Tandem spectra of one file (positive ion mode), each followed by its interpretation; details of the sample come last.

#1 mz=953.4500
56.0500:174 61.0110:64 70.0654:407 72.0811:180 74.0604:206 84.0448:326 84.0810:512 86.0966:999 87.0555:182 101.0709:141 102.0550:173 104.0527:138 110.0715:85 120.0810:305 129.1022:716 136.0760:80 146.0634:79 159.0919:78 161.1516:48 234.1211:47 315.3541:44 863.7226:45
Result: By mass alone: 159.0919 C10H11N2+, 136.0760 C8H10NO+, 120.0810 C8H10N+, 102.0550 C4H8NO2+, 101.0709 C4H9N2O+, 87.0555 C3H7N2O+, 86.0966 C5H12N+, 84.0810 C5H10N+, 84.0448 C4H6NO+, 74.0604 C3H8NO+, 72.0811 C4H10N+, 70.0654 C4H8N+, 56.0500 C3H6N+. tR 375 s.

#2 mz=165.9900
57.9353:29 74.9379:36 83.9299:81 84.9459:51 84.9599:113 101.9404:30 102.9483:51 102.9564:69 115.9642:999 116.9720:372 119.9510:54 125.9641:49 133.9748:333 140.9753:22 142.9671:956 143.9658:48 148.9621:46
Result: Reads as inorganic or metal-containing ion. Confidence 0.80. tR 376 s.

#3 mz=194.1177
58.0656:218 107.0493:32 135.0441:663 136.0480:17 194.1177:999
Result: [M]+ of C11H16NO2; best candidate, uncertain: (4-carboxyphenyl)methyl-trimethylazanium, C[N+](C)(C)Cc1ccc(C(=O)O)cc1. Confidence 0.58. tR 368 s.
Candidates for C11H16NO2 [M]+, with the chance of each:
- (4-carboxyphenyl)methyl-trimethylazanium, C[N+](C)(C)Cc1ccc(C(=O)O)cc1: 0.58
- (3-carboxyphenyl)methyl-trimethylazanium, C[N+](C)(C)Cc1cccc(C(=O)O)c1: 0.06
- none of these: 0.36
Assigned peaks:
- 58.0656 C3H8N+ (C8H8O2 lost)
- 107.0493 C7H7O+ (C4H9NO lost)
- 135.0441 C8H7O2+ (C3H9N lost)
- 194.1177 precursor

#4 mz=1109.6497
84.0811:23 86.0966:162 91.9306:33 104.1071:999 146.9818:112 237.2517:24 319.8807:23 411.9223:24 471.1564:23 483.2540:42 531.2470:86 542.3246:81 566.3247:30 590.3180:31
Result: Ion formula probably C56H100N2NaO14P2+. Confidence 0.64. tR 365 s.
Assigned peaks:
- 86.0966 C5H12N+
- 104.1071 C5H14NO+
- 146.9818 C2H5NaO4P+

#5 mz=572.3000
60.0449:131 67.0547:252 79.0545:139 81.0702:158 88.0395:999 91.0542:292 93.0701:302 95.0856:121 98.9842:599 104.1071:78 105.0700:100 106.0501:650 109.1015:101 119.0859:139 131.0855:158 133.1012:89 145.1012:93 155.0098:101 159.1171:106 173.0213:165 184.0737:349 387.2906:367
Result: Tentatively the lipid LPS 22:5 (C28H46NO9P, [M+H]+). Confidence 0.57. tR 367 s.
Assigned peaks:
- 60.0449 C2H6NO+
- 67.0547 C5H7+
- 79.0545 C6H7+
- 81.0702 C6H9+
- 88.0395 C3H6NO2+
- 91.0542 C7H7+
- 93.0701 C7H9+
- 95.0856 C7H11+
- 98.9842 H4O4P+
- 104.1071 C5H14NO+
- 105.0700 C8H9+
- 106.0501 C3H8NO3+
- 109.1015 C8H13+
- 119.0859 C9H11+
- 131.0855 C10H11+
- 133.1012 C10H13+
- 145.1012 C11H13+
- 155.0098 C3H8O5P+
- 159.1171 C12H15+
- 173.0213 C3H10O6P+
- 184.0737 C5H15NO4P+
- 387.2906 C25H39O3+ (C3H8NO6P lost)

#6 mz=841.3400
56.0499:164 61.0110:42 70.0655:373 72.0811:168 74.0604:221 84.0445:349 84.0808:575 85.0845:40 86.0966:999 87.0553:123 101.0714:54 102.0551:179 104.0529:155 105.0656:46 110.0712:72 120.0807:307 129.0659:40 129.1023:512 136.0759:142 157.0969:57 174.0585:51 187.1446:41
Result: By mass alone: 136.0759 C8H10NO+, 120.0807 C8H10N+, 110.0712 C5H8N3+, 102.0551 C4H8NO2+, 101.0714 C4H9N2O+, 87.0553 C3H7N2O+, 86.0966 C5H12N+, 84.0808 C5H10N+, 84.0445 C4H6NO+, 74.0604 C3H8NO+, 72.0811 C4H10N+, 70.0655 C4H8N+, 56.0499 C3H6N+. tR 374 s.

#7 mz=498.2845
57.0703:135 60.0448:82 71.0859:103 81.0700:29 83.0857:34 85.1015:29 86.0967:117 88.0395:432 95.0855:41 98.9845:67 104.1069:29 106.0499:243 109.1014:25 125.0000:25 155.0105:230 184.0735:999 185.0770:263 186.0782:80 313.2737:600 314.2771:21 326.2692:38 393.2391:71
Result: Tentatively the lipid LPS 16:0 (C22H44NO9P, [M+H]+). Confidence 0.56. tR 372 s.
Assigned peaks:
- 57.0703 C4H9+
- 60.0448 C2H6NO+
- 71.0859 C5H11+
- 86.0967 C5H12N+
- 88.0395 C3H6NO2+
- 95.0855 C7H11+
- 98.9845 H4O4P+
- 106.0499 C3H8NO3+
- 155.0105 C3H8O5P+
- 184.0735 C5H15NO4P+
- 313.2737 C19H37O3+ (C3H8NO6P lost)
- 393.2391 C19H38O6P+ (C3H7NO3 lost)

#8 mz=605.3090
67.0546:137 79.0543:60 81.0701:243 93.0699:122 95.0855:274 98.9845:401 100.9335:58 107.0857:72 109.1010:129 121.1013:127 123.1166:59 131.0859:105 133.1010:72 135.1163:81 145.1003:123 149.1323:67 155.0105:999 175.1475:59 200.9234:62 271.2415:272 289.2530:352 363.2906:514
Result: Ion formula probably C29H50O11P+. Confidence 0.71. tR 370 s.
Assigned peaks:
- 67.0546 C5H7+
- 79.0543 C6H7+
- 81.0701 C6H9+
- 93.0699 C7H9+
- 95.0855 C7H11+
- 98.9845 H4O4P+
- 107.0857 C8H11+
- 109.1010 C8H13+
- 121.1013 C9H13+
- 123.1166 C9H15+
- 131.0859 C10H11+
- 133.1010 C10H13+
- 135.1163 C10H15+
- 149.1323 C11H17+
- 155.0105 C3H8O5P+
- 175.1475 C13H19+
- 271.2415 C20H31+
- 289.2530 C20H33O+
- 363.2906 C23H39O3+

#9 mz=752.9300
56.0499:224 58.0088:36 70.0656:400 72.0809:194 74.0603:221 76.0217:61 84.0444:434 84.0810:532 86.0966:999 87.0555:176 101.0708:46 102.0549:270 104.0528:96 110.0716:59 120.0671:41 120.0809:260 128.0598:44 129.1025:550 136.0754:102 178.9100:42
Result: By mass alone: 129.1025 C6H13N2O+, 120.0809 C8H10N+, 102.0549 C4H8NO2+, 87.0555 C3H7N2O+, 86.0966 C5H12N+, 84.0810 C5H10N+, 84.0444 C4H6NO+, 74.0603 C3H8NO+, 72.0809 C4H10N+, 70.0656 C4H8N+, 56.0499 C3H6N+. tR 371 s.

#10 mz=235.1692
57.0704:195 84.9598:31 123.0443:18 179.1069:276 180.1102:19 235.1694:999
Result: [M+H]+ of C15H22O2, probably 3,5-Ditert-butyl-4-hydroxybenzaldehyde, CC(C)(C)c1cc(C=O)cc(C(C)(C)C)c1O. Confidence 0.88. tR 373 s.
Candidates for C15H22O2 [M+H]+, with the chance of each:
- 3,5-Ditert-butyl-4-hydroxybenzaldehyde, CC(C)(C)c1cc(C=O)cc(C(C)(C)C)c1O: 0.88
- 3,5-Di-tert-butylsalicylaldehyde, CC(C)(C)c1cc(C=O)c(O)c(C(C)(C)C)c1: 0.06
- none of these: 0.06
Assigned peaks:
- 57.0704 C4H9+ (*C(C)(C)C)
- 123.0443 C7H7O2+ (C8H16 lost)
- 179.1069 C11H15O2+ (*c1cc(C=O)cc(C(C)(C)C)c1O)
- 235.1694 precursor

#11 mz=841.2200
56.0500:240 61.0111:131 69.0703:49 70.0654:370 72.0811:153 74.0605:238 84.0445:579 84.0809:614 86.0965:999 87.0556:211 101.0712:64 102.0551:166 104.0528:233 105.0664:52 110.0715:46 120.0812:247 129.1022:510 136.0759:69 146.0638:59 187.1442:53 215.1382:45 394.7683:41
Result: By mass alone: 136.0759 C8H10NO+, 120.0812 C8H10N+, 102.0551 C4H8NO2+, 101.0712 C4H9N2O+, 87.0556 C3H7N2O+, 86.0965 C5H12N+, 84.0809 C5H10N+, 84.0445 C4H6NO+, 74.0605 C3H8NO+, 72.0811 C4H10N+, 70.0654 C4H8N+, 56.0500 C3H6N+. tR 376 s.

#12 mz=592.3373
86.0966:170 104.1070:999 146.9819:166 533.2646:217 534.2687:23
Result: Tentatively the lipid LPC 22:5 (C30H52NO7P, [M+Na]+). Confidence 0.57. tR 372 s.
Assigned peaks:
- 86.0966 C5H12N+
- 104.1070 C5H14NO+
- 146.9819 C2H5NaO4P+
- 533.2646 C27H43NaO7P+ (C3H9N lost)

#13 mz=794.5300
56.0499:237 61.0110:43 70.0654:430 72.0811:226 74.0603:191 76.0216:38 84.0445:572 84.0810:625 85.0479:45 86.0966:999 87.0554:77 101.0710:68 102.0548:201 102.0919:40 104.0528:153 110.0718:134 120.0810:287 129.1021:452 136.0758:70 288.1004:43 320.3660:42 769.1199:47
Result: By mass alone: 120.0810 C8H10N+, 102.0548 C4H8NO2+, 101.0710 C4H9N2O+, 87.0554 C3H7N2O+, 86.0966 C5H12N+, 84.0810 C5H10N+, 84.0445 C4H6NO+, 74.0603 C3H8NO+, 72.0811 C4H10N+, 70.0654 C4H8N+, 56.0499 C3H6N+. tR 379 s.

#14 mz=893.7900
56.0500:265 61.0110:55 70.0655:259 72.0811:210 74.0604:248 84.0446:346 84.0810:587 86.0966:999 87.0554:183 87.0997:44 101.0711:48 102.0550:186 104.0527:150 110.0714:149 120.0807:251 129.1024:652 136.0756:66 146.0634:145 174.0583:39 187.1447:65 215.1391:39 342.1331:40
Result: By mass alone: 129.1024 C6H13N2O+, 120.0807 C8H10N+, 110.0714 C5H8N3+, 102.0550 C4H8NO2+, 87.0554 C3H7N2O+, 86.0966 C5H12N+, 84.0810 C5H10N+, 84.0446 C4H6NO+, 74.0604 C3H8NO+, 72.0811 C4H10N+, 70.0655 C4H8N+, 56.0500 C3H6N+. tR 374 s.

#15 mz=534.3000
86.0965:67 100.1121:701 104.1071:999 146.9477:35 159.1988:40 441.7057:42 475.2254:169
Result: Losses from the precursor: C3H9N to 475.2254. By mass alone: 104.1071 C5H14NO+, 100.1121 C6H14N+, 86.0965 C5H12N+. Formula candidates: C36H40NO3+ 0.40. tR 378 s.

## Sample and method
Source: Mus musculus
MS platform: Q Exactive
Material: liver
Method: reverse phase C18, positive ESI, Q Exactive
Extract: methanol-water (1:1)
Study: ABX 3D Mouse Plates 1-16
Keywords: 3DMouse
